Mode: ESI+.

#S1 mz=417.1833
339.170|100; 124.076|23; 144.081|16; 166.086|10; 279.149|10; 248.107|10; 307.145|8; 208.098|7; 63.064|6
Tentative formulas, best first: C22H29N2O4S+ (score 0.09, explains 93%). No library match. tR 1.6 min.

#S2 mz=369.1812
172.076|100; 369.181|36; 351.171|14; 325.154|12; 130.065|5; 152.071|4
Likely formula C21H24N2O4 ([M+H]+, ion C21H25N2O4+). tR 1.6 min.
Peak assignments: 130.065 C9H8N+; 152.071 C8H10NO2+; 172.076 C11H10NO+; 325.154 C19H21N2O3+ loss of C2H4O; 351.171 C21H23N2O3+ loss of H2O; 369.181 C21H25N2O4+ precursor

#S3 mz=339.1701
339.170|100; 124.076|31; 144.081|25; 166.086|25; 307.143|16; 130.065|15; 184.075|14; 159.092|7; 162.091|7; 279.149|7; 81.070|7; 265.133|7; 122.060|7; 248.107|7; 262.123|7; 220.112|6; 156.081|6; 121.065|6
Mass differences fit CH4O to 307.143, C2H4O2 to 279.149, C3H9NO2 to 248.107. Tentative formulas, best first: C20H23N2O3+ (score 0.79, explains 100%). If right, neutral C20H22N2O3, [M+H]+. Assuming C20H23N2O3+: fragment formulas: 307.143 C19H19N2O2+, 279.149 C18H19N2O+, 265.133 C17H17N2O+, 262.123 C18H16NO+, 248.107 C17H14NO+, 220.112 C16H14N+, 184.075 C12H10NO+, 166.086 C9H12NO2+, 162.091 C10H12NO+, 159.092 C10H11N2+, 156.081 C11H10N+, 144.081 C10H10N+, 130.065 C9H8N+, 124.076 C7H10NO+, 122.060 C7H8NO+, 121.065 C8H9O+, 81.070 C6H9+. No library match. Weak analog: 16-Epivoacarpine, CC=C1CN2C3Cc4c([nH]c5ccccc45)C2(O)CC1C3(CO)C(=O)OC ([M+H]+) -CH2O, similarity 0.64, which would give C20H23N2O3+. tR 1.6 min.

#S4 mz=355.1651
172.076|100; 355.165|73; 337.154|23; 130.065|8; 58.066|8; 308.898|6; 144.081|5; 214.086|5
Ion formula probably C20H23N2O4+. tR 1.6 min.
Peak assignments: 58.066 C3H8N+; 130.065 C9H8N+; 144.081 C10H10N+; 172.076 C11H10NO+; 214.086 C13H12NO2+; 337.154 C20H21N2O3+ loss of H2O; 355.165 C20H23N2O4+ precursor

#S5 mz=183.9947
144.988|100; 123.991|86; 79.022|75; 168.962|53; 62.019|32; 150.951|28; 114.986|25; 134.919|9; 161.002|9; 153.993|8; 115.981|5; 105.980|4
Reads as inorganic or metal-containing ion. tR 1.6 min.

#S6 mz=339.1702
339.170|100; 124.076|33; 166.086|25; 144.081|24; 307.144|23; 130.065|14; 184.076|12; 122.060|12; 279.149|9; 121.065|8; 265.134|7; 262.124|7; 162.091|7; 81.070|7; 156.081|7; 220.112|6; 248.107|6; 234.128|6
Mass differences fit CH4O to 307.144, C2H4O2 to 279.149, C3H9NO2 to 248.107. Tentative formulas, best first: C20H23N2O3+ (score 0.80, explains 100%). If right, neutral C20H22N2O3, [M+H]+. Assuming C20H23N2O3+: assigned ions: 307.144 C19H19N2O2+, 279.149 C18H19N2O+, 265.134 C17H17N2O+, 262.124 C18H16NO+, 248.107 C17H14NO+, 234.128 C17H16N+, 220.112 C16H14N+, 184.076 C12H10NO+, 166.086 C9H12NO2+, 162.091 C10H12NO+, 156.081 C11H10N+, 144.081 C10H10N+, 130.065 C9H8N+, 124.076 C7H10NO+, 122.060 C7H8NO+, 121.065 C8H9O+, 81.070 C6H9+. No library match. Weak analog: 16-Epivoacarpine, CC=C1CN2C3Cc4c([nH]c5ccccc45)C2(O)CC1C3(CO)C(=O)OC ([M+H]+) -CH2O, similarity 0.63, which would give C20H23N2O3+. tR 1.6 min.

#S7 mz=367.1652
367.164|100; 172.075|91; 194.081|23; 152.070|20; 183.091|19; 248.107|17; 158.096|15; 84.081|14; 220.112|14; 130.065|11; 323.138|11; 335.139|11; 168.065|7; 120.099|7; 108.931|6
Likely formula C21H22N2O4 ([M+H]+, ion C21H23N2O4+). tR 1.7 min.
Peak assignments: 84.081 C5H10N+; 130.065 C9H8N+; 152.070 C8H10NO2+; 158.096 C11H12N+; 168.065 C8H10NO3+; 172.075 C11H10NO+; 183.091 C12H11N2+; 194.081 C10H12NO3+; 220.112 C16H14N+; 248.107 C17H14NO+; 323.138 C19H19N2O3+ loss of C2H4O; 335.139 C20H19N2O3+ loss of CH4O; 367.164 C21H23N2O4+ precursor

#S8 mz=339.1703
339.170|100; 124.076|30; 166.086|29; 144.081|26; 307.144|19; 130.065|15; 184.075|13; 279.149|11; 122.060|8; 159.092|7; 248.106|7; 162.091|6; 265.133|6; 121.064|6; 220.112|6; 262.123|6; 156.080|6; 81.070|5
Mass differences fit CH4O to 307.144, C2H4O2 to 279.149, C3H9NO2 to 248.106. Tentative formulas, best first: C20H23N2O3+ (score 0.80, explains 100%). If right, neutral C20H22N2O3, [M+H]+. Assuming C20H23N2O3+: fragments: 307.144 C19H19N2O2+, 279.149 C18H19N2O+, 265.133 C17H17N2O+, 262.123 C18H16NO+, 248.106 C17H14NO+, 220.112 C16H14N+, 184.075 C12H10NO+, 166.086 C9H12NO2+, 162.091 C10H12NO+, 159.092 C10H11N2+, 156.080 C11H10N+, 144.081 C10H10N+, 130.065 C9H8N+, 124.076 C7H10NO+, 122.060 C7H8NO+, 121.064 C8H9O+, 81.070 C6H9+. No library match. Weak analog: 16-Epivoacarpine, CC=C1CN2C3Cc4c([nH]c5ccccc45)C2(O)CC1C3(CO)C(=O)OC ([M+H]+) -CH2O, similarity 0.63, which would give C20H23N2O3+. tR 1.7 min.

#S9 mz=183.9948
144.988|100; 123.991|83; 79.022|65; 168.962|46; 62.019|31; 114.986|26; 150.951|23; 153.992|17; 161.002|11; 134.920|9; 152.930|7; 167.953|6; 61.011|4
Reads as inorganic or metal-containing ion. tR 1.7 min.

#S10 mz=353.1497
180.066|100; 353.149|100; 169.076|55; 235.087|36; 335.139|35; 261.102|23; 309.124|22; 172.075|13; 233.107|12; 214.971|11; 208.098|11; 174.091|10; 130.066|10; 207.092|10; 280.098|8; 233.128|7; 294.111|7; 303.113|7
Ion formula probably C20H21N2O4+. tR 1.7 min.
Peak assignments: 130.066 C9H8N+; 169.076 C11H9N2+; 172.075 C11H10NO+; 174.091 C11H12NO+; 180.066 C9H10NO3+; 207.092 C14H11N2+; 208.098 C11H14NO3+; 233.107 C16H13N2+; 233.128 C13H17N2O2+; 235.087 C15H11N2O+; 261.102 C17H13N2O+ loss of C3H8O3; 280.098 C17H14NO3+ loss of C3H7NO; 294.111 C18H16NO3+ loss of C2H5NO; 303.113 C19H15N2O2+ loss of CH6O2; 309.124 C18H17N2O3+ loss of C2H4O; 335.139 C20H19N2O3+ loss of H2O; 353.149 C20H21N2O4+ precursor

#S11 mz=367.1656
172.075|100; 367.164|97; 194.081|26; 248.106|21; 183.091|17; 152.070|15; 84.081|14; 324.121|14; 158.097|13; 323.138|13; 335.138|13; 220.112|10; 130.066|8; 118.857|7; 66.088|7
Likely formula C21H22N2O4 ([M+H]+, ion C21H23N2O4+). tR 1.7 min.
Peak assignments: 84.081 C5H10N+; 130.066 C9H8N+; 152.070 C8H10NO2+; 158.097 C11H12N+; 172.075 C11H10NO+; 183.091 C12H11N2+; 194.081 C10H12NO3+; 220.112 C16H14N+; 248.106 C17H14NO+; 323.138 C19H19N2O3+ loss of C2H4O; 324.121 C19H18NO4+ loss of C2H5N; 335.138 C20H19N2O3+ loss of CH4O; 367.164 C21H23N2O4+ precursor

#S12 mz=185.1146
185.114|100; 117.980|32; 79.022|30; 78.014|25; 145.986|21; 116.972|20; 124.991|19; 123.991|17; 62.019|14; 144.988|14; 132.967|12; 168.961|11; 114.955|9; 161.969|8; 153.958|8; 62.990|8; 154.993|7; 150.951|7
Reads as inorganic or metal-containing ion. This scan alone may not settle the call. tR 1.7 min.

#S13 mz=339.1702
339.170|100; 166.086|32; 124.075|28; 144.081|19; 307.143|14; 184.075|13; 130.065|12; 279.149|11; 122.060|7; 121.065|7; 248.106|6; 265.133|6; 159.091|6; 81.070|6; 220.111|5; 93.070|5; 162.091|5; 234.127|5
Mass differences fit CH4O to 307.143, C2H4O2 to 279.149, C3H9NO2 to 248.106. Tentative formulas, best first: C20H23N2O3+ (score 0.69, explains 100%). If right, neutral C20H22N2O3, [M+H]+. Assuming C20H23N2O3+: fragment formulas: 307.143 C19H19N2O2+, 279.149 C18H19N2O+, 265.133 C17H17N2O+, 248.106 C17H14NO+, 234.127 C17H16N+, 220.111 C16H14N+, 184.075 C12H10NO+, 166.086 C9H12NO2+, 162.091 C10H12NO+, 159.091 C10H11N2+, 144.081 C10H10N+, 130.065 C9H8N+, 124.075 C7H10NO+, 122.060 C7H8NO+, 121.065 C8H9O+, 93.070 C7H9+, 81.070 C6H9+. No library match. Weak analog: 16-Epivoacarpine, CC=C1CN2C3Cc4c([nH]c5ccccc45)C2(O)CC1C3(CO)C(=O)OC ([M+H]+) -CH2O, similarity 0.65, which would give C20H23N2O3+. tR 1.7 min.

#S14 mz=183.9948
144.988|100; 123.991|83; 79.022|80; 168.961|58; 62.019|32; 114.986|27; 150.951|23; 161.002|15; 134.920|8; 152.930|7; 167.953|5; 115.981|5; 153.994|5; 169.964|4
Reads as inorganic or metal-containing ion. tR 1.7 min.

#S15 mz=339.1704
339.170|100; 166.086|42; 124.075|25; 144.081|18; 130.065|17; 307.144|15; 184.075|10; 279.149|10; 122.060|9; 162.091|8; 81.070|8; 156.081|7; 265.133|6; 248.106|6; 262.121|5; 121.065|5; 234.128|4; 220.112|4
Likely Perivine, CC=C1CNC2Cc3c([nH]c4ccccc34)C(=O)CC1C2C(=O)OC or a close isomer (C20H22N2O3, [M+H]+). tR 1.8 min.
Peak assignments: 81.070 C6H9+; 121.065 C8H9O+; 122.060 C7H8NO+; 124.075 C7H10NO+; 130.065 C9H8N+; 144.081 C10H10N+; 156.081 C11H10N+; 162.091 C10H12NO+; 166.086 C9H12NO2+; 184.075 C12H10NO+; 220.112 C16H14N+; 234.128 C17H16N+; 248.106 C17H14NO+ loss of C3H9NO2; 262.121 C18H16NO+ loss of C2H7NO2; 265.133 C17H17N2O+ loss of C3H6O2; 279.149 C18H19N2O+ loss of C2H4O2; 307.144 C19H19N2O2+ loss of CH4O; 339.170 C20H23N2O3+ precursor
Ranked candidates for C20H22N2O3 [M+H]+: 0.38 Perivine, CC=C1CNC2Cc3c([nH]c4ccccc34)C(=O)CC1C2C(=O)OC; 0.62 not listed

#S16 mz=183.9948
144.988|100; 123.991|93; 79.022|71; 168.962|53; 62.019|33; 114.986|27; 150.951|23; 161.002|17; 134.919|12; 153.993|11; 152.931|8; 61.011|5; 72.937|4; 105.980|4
Reads as inorganic or metal-containing ion. tR 1.8 min.

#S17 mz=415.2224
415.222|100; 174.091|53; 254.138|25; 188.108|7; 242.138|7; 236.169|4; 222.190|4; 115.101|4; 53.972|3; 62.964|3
Likely Methyle reserpate, COC(=O)C1C2CC3c4[nH]c5cc(OC)ccc5c4CCN3CC2CC(O)C1OC (C23H30N2O5, [M+H]+). Likely class: Corynanthean-type alkaloids. tR 1.8 min.
Peak assignments: 174.091 C11H12NO+; 188.108 C12H14NO+; 242.138 C12H20NO4+; 254.138 C13H20NO4+; 415.222 C23H31N2O5+ precursor
Ranked candidates for C23H30N2O5 [M+H]+: 0.77 Methyle reserpate, COC(=O)C1C2CC3c4[nH]c5cc(OC)ccc5c4CCN3CC2CC(O)C1OC; 0.23 not listed

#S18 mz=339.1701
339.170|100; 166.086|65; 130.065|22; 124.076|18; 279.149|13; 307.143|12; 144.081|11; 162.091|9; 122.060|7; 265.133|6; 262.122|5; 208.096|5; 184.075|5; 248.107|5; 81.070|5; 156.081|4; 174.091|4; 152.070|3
Likely Perivine, CC=C1CNC2Cc3c([nH]c4ccccc34)C(=O)CC1C2C(=O)OC or a close isomer (C20H22N2O3, [M+H]+). tR 1.8 min.
Peak assignments: 81.070 C6H9+; 122.060 C7H8NO+; 124.076 C7H10NO+; 130.065 C9H8N+; 144.081 C10H10N+; 152.070 C8H10NO2+; 156.081 C11H10N+; 162.091 C10H12NO+; 166.086 C9H12NO2+; 174.091 C11H12NO+; 184.075 C12H10NO+; 208.096 C11H14NO3+; 248.107 C17H14NO+ loss of C3H9NO2; 262.122 C18H16NO+ loss of C2H7NO2; 265.133 C17H17N2O+ loss of C3H6O2; 279.149 C18H19N2O+ loss of C2H4O2; 307.143 C19H19N2O2+ loss of CH4O; 339.170 C20H23N2O3+ precursor
Ranked candidates for C20H22N2O3 [M+H]+: 0.38 Perivine, CC=C1CNC2Cc3c([nH]c4ccccc34)C(=O)CC1C2C(=O)OC; 0.62 not listed

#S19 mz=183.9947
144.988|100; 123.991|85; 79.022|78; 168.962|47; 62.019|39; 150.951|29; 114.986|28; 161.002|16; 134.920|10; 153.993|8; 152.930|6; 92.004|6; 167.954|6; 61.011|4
Reads as inorganic or metal-containing ion. tR 1.8 min.

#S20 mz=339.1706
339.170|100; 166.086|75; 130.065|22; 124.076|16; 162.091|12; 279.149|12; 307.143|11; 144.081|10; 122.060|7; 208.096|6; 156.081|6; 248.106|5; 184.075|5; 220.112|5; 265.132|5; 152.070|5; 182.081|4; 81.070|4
Likely Perivine, CC=C1CNC2Cc3c([nH]c4ccccc34)C(=O)CC1C2C(=O)OC or a close isomer (C20H22N2O3, [M+H]+). tR 1.9 min.
Peak assignments: 81.070 C6H9+; 122.060 C7H8NO+; 124.076 C7H10NO+; 130.065 C9H8N+; 144.081 C10H10N+; 152.070 C8H10NO2+; 156.081 C11H10N+; 162.091 C10H12NO+; 166.086 C9H12NO2+; 182.081 C9H12NO3+; 184.075 C12H10NO+; 208.096 C11H14NO3+; 220.112 C16H14N+; 248.106 C17H14NO+ loss of C3H9NO2; 265.132 C17H17N2O+ loss of C3H6O2; 279.149 C18H19N2O+ loss of C2H4O2; 307.143 C19H19N2O2+ loss of CH4O; 339.170 C20H23N2O3+ precursor
Ranked candidates for C20H22N2O3 [M+H]+: 0.38 Perivine, CC=C1CNC2Cc3c([nH]c4ccccc34)C(=O)CC1C2C(=O)OC; 0.62 not listed

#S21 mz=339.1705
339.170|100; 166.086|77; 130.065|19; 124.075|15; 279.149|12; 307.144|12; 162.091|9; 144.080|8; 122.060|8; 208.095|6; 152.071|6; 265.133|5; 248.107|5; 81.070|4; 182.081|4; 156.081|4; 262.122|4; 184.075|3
Likely Perivine, CC=C1CNC2Cc3c([nH]c4ccccc34)C(=O)CC1C2C(=O)OC or a close isomer (C20H22N2O3, [M+H]+). tR 1.9 min.
Peak assignments: 81.070 C6H9+; 122.060 C7H8NO+; 124.075 C7H10NO+; 130.065 C9H8N+; 144.080 C10H10N+; 152.071 C8H10NO2+; 156.081 C11H10N+; 162.091 C10H12NO+; 166.086 C9H12NO2+; 182.081 C9H12NO3+; 184.075 C12H10NO+; 208.095 C11H14NO3+; 248.107 C17H14NO+ loss of C3H9NO2; 262.122 C18H16NO+ loss of C2H7NO2; 265.133 C17H17N2O+ loss of C3H6O2; 279.149 C18H19N2O+ loss of C2H4O2; 307.144 C19H19N2O2+ loss of CH4O; 339.170 C20H23N2O3+ precursor
Ranked candidates for C20H22N2O3 [M+H]+: 0.38 Perivine, CC=C1CNC2Cc3c([nH]c4ccccc34)C(=O)CC1C2C(=O)OC; 0.62 not listed

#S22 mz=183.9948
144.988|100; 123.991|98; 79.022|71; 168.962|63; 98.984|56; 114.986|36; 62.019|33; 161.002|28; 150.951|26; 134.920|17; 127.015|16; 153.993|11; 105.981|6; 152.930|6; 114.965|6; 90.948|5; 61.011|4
Reads as inorganic or metal-containing ion. tR 1.9 min.

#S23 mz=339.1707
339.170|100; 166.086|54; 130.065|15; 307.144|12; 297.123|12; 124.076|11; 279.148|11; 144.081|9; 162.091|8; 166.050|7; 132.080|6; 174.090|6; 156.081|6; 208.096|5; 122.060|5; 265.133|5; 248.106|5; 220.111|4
Likely Perivine, CC=C1CNC2Cc3c([nH]c4ccccc34)C(=O)CC1C2C(=O)OC or a close isomer (C20H22N2O3, [M+H]+). tR 1.9 min.
Peak assignments: 122.060 C7H8NO+; 124.076 C7H10NO+; 130.065 C9H8N+; 132.080 C9H10N+; 144.081 C10H10N+; 156.081 C11H10N+; 162.091 C10H12NO+; 166.050 C8H8NO3+; 166.086 C9H12NO2+; 174.090 C11H12NO+; 208.096 C11H14NO3+; 220.111 C16H14N+; 248.106 C17H14NO+ loss of C3H9NO2; 265.133 C17H17N2O+ loss of C3H6O2; 279.148 C18H19N2O+ loss of C2H4O2; 297.123 C17H17N2O3+ loss of C3H6; 307.144 C19H19N2O2+ loss of CH4O; 339.170 C20H23N2O3+ precursor
Ranked candidates for C20H22N2O3 [M+H]+: 0.37 Perivine, CC=C1CNC2Cc3c([nH]c4ccccc34)C(=O)CC1C2C(=O)OC; 0.63 not listed

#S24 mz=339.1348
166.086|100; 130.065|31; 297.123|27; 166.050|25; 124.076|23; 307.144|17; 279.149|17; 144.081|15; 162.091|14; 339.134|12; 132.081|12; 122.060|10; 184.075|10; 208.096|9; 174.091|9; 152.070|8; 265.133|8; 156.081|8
Likely formula C19H18N2O4 ([M+H]+, ion C19H19N2O4+). tR 1.9 min.
Peak assignments: 122.060 C7H8NO+; 124.076 C7H10NO+; 130.065 C9H8N+; 132.081 C9H10N+; 144.081 C10H10N+; 152.070 C8H10NO2+; 156.081 C11H10N+; 162.091 C10H12NO+; 166.050 C8H8NO3+; 166.086 C9H12NO2+; 174.091 C11H12NO+; 184.075 C12H10NO+; 208.096 C11H14NO3+; 265.133 C17H17N2O+ loss of C2H2O3; 297.123 C17H17N2O3+ loss of C2H2O; 339.134 C19H19N2O4+ precursor

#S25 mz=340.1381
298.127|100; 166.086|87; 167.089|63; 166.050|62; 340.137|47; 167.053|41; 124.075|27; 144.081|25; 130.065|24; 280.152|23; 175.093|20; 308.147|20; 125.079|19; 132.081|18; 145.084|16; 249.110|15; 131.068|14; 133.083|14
Ion formula C19H19N2O4+; adduct and structure open. The selected precursor is its M+1 isotope peak. tR 2.0 min.

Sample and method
MS platform: LTQ Orbitrap
Preparation in this study: Pure compounds analysed on an LTQ Orbitrap in positive ionisation mode.
Study design: A library of pure natural compounds isolated from plants by a company, run as standards for MS/MS spectral reference. No biological comparison is designed.
Sample: material: pure plant-derived natural compound; run type: standard; method: LTQ Orbitrap, positive mode
Dataset: MSMS-Chooser-[PF021361-STds]
Accession: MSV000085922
